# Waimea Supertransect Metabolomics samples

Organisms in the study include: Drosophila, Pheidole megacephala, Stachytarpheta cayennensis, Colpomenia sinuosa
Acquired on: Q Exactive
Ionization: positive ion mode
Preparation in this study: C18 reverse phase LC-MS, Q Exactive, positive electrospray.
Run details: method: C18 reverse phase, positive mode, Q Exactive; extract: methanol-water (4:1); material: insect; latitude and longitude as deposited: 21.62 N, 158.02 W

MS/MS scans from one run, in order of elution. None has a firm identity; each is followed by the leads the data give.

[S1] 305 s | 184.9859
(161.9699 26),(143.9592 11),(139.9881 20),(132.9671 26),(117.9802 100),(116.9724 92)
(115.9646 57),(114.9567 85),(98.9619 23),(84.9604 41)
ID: Reads as inorganic or metal-containing ion. Confidence 0.80.

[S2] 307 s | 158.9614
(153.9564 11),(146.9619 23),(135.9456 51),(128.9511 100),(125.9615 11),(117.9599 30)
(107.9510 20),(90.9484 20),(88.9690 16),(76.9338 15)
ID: Reads as inorganic or metal-containing ion. Confidence 0.80.

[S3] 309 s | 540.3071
(540.3047 26) = precursor,(481.2339 69) = C23H39NaO7P+ (loss of C3H9N),(357.2409 10),(335.2592 32) = C21H35O3+,(146.9819 100) = C2H5NaO4P+,(95.0863 9) = C7H11+
(86.1018 4),(86.0972 28) = C5H12N+,(81.0706 12) = C6H9+,(79.0551 4) = C6H7+
ID: A weak lead: LPC 18:3, C26H48NO7P, [M+Na]+. Confidence 0.64.

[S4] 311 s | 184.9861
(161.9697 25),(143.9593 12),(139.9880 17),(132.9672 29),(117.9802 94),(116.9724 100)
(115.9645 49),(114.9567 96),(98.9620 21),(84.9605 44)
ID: Reads as inorganic or metal-containing ion. Confidence 0.80.

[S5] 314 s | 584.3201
(530.2887 19) = C26H45NO8P+ (loss of 3 H2O),(512.2780 22) = C26H43NO7P+ (loss of H8O4),(311.2585 100) = C19H35O3+,(220.0372 17) = C7H11NO5P+,(176.0921 16) = C7H14NO4+,(158.0814 35) = C7H12NO3+
(140.0709 40) = C7H10NO2+,(122.0605 28) = C7H8NO+,(95.0863 6) = C7H11+,(86.0607 7) = C4H8NO+
ID: Ion C26H51NO11P+, likely [M+H]+ of C26H50NO11P; structure open. Confidence 0.73.

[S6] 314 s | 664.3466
(361.2742 100) = C23H37O3+,(286.0683 15),(220.0373 50) = C7H11NO5P+,(203.1804 15) = C15H23+,(188.0923 17) = C8H14NO4+,(119.0858 17) = C9H11+
(105.0705 15) = C8H9+,(95.0862 16) = C7H11+,(93.0705 16) = C7H9+,(91.0549 21) = C7H7+
ID: Ion C31H55NO12P+, likely [M+H]+ of C31H54NO12P; structure open. Likely class: Glycerophospholipids. Confidence 0.87.
Chance of each structure for C31H54NO12P [M+H]+: CCCCCC=CCC=CCC=CCC=CCCCC(=O)OC(CO)COP(=O)(O)OCCNCC1(O)OCC(O)C(O)C1O (in silico) 15%; CCCCCC=CCC=CCC=CCC=CCCCC(=O)OCC(O)COP(=O)(O)OCCNCC1(O)OCC(O)C(O)C1O (in silico) 3%; none of these 82%

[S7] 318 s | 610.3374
(337.2740 100) = C21H37O3+,(220.0373 21) = C7H11NO5P+,(158.0815 5) = C7H12NO3+,(122.0604 6) = C7H8NO+,(109.1018 7) = C8H13+,(95.0861 13) = C7H11+
(93.0703 4) = C7H9+,(83.0862 6) = C6H11+,(81.0706 14) = C6H9+,(79.0549 4) = C6H7+
ID: Tentative composition C28H53NO11P+. This ion alone may not settle the call. Confidence 0.82.

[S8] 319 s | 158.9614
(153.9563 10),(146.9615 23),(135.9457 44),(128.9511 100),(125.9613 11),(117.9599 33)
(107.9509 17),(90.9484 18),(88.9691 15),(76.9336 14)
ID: Reads as inorganic or metal-containing ion. Confidence 0.80.

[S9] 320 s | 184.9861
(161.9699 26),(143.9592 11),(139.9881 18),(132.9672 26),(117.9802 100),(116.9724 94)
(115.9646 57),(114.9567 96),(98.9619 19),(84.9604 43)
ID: Reads as inorganic or metal-containing ion. Confidence 0.80.

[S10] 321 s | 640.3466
(556.3040 41) = C28H47NO8P+ (loss of CH8O4),(538.2935 32) = C28H45NO7P+,(337.2740 100),(220.0371 20) = C7H11NO5P+,(188.0920 65) = C8H14NO4+,(170.0814 15) = C8H12NO3+
(140.0708 28) = C7H10NO2+,(122.0604 32) = C7H8NO+,(95.0861 13) = C7H11+,(81.0706 15) = C6H9+
ID: Ion C29H55NO12P+, likely [M+H]+ of C29H54NO12P; structure open. Confidence 0.93.
Chance of each structure for C29H54NO12P [M+H]+: CCCCCC=CCC=CCCCCCCCC(=O)OCC(O)COP(=O)(O)OCCNCC1(O)OCC(O)C(O)C1O 39%; CCCCCC=CCC=CCCCCCCCC(=O)OC(CO)COP(=O)(O)OCCNCC1(O)OCC(O)C(O)C1O 27%; Hexosyl LPE 18:2, CCCCCC=CCC=CCCCCCCCC(=O)OC(CO)COP(=O)(O)OCCNC1OC(CO)C(O)C(O)C1O 6%; none of these 28%

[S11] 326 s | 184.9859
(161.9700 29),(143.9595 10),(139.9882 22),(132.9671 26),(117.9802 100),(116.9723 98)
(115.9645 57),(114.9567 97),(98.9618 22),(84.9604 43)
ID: Reads as inorganic or metal-containing ion. Confidence 0.80.

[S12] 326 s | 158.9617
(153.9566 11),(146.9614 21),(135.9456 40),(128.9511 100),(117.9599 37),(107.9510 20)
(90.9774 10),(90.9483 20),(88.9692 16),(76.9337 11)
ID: Reads as inorganic or metal-containing ion. Confidence 0.80.

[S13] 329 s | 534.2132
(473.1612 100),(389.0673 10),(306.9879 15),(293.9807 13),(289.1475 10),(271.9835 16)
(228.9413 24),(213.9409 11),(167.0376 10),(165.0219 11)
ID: Candidate ion formulas, none certain: C22H36N3O10S+ 0.08.

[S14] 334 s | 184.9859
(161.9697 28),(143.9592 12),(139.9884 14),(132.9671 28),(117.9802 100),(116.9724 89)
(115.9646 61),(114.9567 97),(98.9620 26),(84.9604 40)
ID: Reads as inorganic or metal-containing ion. Confidence 0.80.

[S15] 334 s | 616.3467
(532.3043 28) = C26H47NO8P+ (loss of CH8O4),(514.2946 20) = C26H45NO7P+,(313.2741 100) = C19H37O3+,(220.0373 14) = C7H11NO5P+,(206.1025 8) = C8H16NO5+,(188.0920 54) = C8H14NO4+
(170.0815 11) = C8H12NO3+,(152.0710 7) = C8H10NO2+,(140.0708 15) = C7H10NO2+,(122.0605 18) = C7H8NO+
ID: Ion C27H55NO12P+, likely [M+H]+ of C27H54NO12P; structure open. Confidence 0.88.
Chance of each structure for C27H54NO12P [M+H]+: CCCCCCCCCCCCCCCC(=O)OCC(O)COP(=O)(O)OCCNCC1(O)OCC(O)C(O)C1O 41%; CCCCCCCCCCCCCCCC(=O)OC(CO)COP(=O)(O)OCCNCC1(O)OCC(O)C(O)C1O 13%; none of these 46%
